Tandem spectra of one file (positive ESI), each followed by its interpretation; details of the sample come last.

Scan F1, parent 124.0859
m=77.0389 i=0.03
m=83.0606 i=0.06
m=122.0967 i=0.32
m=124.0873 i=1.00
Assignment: C6H10N3+; most likely C6H9N3 as [M+H]+. No structure assigned. tR 20.1 min.

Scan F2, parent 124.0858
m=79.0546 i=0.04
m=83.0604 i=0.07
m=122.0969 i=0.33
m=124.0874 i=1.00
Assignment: C6H10N3+; most likely C6H9N3 as [M+H]+. No structure assigned. tR 20.3 min.

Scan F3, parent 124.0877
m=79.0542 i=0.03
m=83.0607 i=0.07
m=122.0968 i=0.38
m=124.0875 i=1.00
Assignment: Ion formula probably C6H10N3+. tR 20.3 min.

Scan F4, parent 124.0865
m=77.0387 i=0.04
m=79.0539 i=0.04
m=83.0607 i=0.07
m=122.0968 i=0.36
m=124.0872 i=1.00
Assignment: C6H10N3+; most likely C6H9N3 as [M+H]+. No structure assigned. tR 20.4 min.

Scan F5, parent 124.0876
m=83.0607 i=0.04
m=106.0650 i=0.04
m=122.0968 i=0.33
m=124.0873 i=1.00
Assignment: C6H10N3+; most likely C6H9N3 as [M+H]+. No structure assigned. tR 20.4 min.

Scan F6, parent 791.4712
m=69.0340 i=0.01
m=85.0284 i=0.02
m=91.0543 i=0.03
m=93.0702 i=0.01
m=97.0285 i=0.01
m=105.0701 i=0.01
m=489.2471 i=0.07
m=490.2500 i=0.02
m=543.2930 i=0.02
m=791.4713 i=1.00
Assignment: Low-mass fragments fit 105.0701 C8H9+, 97.0285 C5H5O2+, 93.0702 C7H9+, 91.0543 C7H7+, 85.0284 C4H5O2+, 69.0340 C4H5O+. No confident formula. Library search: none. tR 20.4 min.

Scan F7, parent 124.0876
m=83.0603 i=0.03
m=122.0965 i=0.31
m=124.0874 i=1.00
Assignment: Ion formula probably C6H10N3+. tR 20.4 min.

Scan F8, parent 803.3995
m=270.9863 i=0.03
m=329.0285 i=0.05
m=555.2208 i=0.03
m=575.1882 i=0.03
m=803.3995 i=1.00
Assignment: Ion formula probably C44H60NaO12+. This scan alone may not settle the call. tR 20.4 min.
Assigned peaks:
  555.2208 C28H36NaO10+
  575.1882 C30H32NaO10+
  803.3995 C44H60NaO12+ (precursor)

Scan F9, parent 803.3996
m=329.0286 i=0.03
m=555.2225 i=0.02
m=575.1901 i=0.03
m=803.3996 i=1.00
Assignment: Ion formula probably C44H60NaO12+. tR 20.5 min.
Assigned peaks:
  575.1901 C30H32NaO10+
  803.3996 C44H60NaO12+ (precursor)

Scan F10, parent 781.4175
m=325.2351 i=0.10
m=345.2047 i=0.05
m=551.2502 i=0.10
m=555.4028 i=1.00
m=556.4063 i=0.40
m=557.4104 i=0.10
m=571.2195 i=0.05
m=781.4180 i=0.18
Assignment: Ion formula probably C44H61O12+. Another ion of the same compound would help confirm this. tR 20.5 min.

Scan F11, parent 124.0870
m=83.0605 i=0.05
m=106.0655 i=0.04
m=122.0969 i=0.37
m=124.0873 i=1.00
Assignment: Composition C6H10N3+; not identified further. This scan alone may not settle the call. tR 20.5 min.

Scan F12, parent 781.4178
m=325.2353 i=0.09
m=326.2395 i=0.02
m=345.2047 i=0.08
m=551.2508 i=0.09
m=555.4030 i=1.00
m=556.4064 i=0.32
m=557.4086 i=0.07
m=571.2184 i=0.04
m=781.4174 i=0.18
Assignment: Ion formula probably C44H61O12+. Another ion of the same compound would help confirm this. tR 20.5 min.

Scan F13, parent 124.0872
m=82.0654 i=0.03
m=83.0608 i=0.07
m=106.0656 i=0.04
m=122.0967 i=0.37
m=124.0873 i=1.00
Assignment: C6H10N3+; most likely C6H9N3 as [M+H]+. No structure assigned. tR 20.5 min.

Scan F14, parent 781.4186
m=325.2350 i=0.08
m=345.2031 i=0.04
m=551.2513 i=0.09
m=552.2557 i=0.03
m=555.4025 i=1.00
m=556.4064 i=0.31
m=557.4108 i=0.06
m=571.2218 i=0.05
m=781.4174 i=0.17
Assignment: Ion formula probably C44H61O12+. Another ion of the same compound would help confirm this. tR 20.5 min.

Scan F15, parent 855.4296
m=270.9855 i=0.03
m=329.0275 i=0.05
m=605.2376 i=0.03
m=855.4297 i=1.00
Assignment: Ion formula probably C48H64NaO12+. This scan alone may not settle the call. tR 20.7 min.
Assigned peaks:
  329.0275 C14H10NaO8+
  855.4297 C48H64NaO12+ (precursor)

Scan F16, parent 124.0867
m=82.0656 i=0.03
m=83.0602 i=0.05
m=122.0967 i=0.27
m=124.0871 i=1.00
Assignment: C6H10N3+; most likely C6H9N3 as [M+H]+. No structure assigned. tR 20.7 min.

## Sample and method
Source: Pseudo-nitzschia multistriata
Acquired on: Bruker Daltonics maXis series
Study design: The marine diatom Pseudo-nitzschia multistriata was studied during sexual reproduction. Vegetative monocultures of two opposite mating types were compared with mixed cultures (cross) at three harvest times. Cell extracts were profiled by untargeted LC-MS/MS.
Medium: artificial sea water
Material: cell pellet endo-metabolites
Study: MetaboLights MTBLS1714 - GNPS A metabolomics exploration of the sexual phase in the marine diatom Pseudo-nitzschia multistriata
Keywords: GNPS Metabolomics MetaboLights
